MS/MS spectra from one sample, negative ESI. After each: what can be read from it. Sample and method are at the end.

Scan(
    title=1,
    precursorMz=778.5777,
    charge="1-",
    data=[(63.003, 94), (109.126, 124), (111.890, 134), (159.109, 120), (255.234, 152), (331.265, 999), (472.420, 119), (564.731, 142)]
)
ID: Ion C45H81NO7P-, likely [M-H]- of C45H82NO7P; structure open. Class: Glycerophospholipids. This scan alone may not settle the call. (p = 0.80). It comes off at 918 s. Collision energy 24.
Peak assignments: 331.265 C22H35O2-; 255.234 C16H31O2-

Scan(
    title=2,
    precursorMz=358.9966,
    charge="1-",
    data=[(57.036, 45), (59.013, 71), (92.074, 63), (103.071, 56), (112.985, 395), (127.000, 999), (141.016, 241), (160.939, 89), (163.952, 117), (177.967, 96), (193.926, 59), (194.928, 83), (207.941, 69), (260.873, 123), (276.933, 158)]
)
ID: Reads as salt cluster ion (C8H9O8F3Na3-). (p = 0.96). It comes off at 919 s. Collision energy 24.

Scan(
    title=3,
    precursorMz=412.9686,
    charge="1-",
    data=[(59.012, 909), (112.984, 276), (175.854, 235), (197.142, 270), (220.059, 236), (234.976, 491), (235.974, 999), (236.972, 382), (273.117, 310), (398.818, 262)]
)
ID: Reads as inorganic or metal-containing ion. (p = 0.65). It comes off at 919 s. Collision energy 24.

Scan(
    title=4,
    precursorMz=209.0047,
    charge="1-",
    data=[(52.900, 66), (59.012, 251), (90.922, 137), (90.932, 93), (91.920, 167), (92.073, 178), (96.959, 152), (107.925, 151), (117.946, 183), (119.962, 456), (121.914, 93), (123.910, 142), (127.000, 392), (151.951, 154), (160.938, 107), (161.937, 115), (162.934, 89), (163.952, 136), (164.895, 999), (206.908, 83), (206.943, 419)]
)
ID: Reads as inorganic or metal-containing ion. (p = 0.65) The spectrum may be mixed. It comes off at 920 s. Collision energy 24.

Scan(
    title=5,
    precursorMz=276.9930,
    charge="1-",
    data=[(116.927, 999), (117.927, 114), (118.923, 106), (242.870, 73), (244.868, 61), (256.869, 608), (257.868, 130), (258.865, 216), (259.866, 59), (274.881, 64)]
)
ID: Reads as inorganic or metal-containing ion. (p = 0.80) The spectrum may be mixed. It comes off at 920 s. Collision energy 24.

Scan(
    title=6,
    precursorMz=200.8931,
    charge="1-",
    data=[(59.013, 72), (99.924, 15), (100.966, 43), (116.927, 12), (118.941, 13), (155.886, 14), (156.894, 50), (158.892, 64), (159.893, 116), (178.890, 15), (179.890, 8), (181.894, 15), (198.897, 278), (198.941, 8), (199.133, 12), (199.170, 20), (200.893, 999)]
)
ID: Reads as inorganic or metal-containing ion. (p = 0.80). It comes off at 921 s. Collision energy 24.

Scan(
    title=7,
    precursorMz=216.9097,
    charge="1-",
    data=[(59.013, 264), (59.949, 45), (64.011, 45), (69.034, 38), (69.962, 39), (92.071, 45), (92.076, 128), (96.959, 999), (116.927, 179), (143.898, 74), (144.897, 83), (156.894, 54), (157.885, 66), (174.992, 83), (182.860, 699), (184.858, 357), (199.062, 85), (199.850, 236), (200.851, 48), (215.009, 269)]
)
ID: Reads as inorganic or metal-containing ion. (p = 0.80) The spectrum may be mixed. It comes off at 922 s. Collision energy 24.

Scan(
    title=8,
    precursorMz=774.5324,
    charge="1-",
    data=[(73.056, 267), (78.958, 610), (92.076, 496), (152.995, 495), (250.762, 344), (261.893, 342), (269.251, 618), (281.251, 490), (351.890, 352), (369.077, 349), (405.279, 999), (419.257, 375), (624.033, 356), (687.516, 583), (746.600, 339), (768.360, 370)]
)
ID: Tentative composition C41H77NO10P-. It comes off at 922 s. Collision energy 24.

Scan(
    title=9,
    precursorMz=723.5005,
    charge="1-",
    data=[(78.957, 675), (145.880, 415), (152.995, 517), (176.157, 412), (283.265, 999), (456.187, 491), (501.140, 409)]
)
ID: Ion C41H72O8P-, likely [M-H]- of C41H73O8P; structure open. Much of the strong signal is not assigned to this ion. It comes off at 922 s. Collision energy 24.

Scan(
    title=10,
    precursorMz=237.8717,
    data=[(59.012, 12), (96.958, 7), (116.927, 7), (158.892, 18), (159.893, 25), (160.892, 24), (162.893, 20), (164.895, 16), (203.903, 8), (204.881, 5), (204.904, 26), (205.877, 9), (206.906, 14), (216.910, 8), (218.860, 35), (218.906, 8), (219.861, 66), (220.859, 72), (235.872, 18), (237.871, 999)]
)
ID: Reads as inorganic or metal-containing ion. (p = 0.80). It comes off at 923 s. Collision energy 24.

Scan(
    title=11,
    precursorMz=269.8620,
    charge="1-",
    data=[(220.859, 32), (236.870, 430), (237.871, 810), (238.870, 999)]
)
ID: Reads as inorganic or metal-containing ion. (p = 0.80). It comes off at 924 s. Collision energy 24.

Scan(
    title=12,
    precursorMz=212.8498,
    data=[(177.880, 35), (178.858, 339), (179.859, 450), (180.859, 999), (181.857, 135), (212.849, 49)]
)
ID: Reads as inorganic or metal-containing ion. (p = 0.80). It comes off at 925 s. Collision energy 24.

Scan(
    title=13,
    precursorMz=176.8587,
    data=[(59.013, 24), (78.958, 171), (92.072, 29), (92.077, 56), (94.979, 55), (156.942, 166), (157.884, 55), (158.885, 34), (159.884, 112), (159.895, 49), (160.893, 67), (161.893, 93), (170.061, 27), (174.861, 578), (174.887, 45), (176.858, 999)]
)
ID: Reads as inorganic or metal-containing ion. (p = 0.80). It comes off at 925 s. Collision energy 24.

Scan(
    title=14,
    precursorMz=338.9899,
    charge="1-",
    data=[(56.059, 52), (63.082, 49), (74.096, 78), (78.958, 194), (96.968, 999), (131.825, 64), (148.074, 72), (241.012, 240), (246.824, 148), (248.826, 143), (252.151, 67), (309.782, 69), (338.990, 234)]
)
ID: Composition C6H13O12P2-; not identified further. It comes off at 926 s. Collision energy 24.

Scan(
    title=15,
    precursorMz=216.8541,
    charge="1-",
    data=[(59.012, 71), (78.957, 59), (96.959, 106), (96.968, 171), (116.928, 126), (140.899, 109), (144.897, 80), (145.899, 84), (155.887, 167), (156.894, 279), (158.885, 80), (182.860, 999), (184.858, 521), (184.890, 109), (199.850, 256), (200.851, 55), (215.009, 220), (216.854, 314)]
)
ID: Reads as inorganic or metal-containing ion. (p = 0.80) The spectrum may be mixed. It comes off at 926 s. Collision energy 24.

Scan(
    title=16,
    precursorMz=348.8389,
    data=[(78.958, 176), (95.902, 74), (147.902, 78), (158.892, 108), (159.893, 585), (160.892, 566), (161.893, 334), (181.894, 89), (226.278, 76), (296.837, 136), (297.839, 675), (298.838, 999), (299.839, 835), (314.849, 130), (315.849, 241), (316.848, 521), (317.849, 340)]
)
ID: Reads as inorganic or metal-containing ion. (p = 0.80). It comes off at 927 s. Collision energy 24.

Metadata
Source: Homo sapiens
Mass spectrometer: Thermo Q Exactive Orbitrap
Material: cultured cells
Strain: mobilized peripheral blood CD34+ cells
Sample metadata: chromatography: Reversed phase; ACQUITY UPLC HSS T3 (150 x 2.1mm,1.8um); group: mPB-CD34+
Project: IFN-inducible phospholipid levels govern endosomal antiviral immunity
Repository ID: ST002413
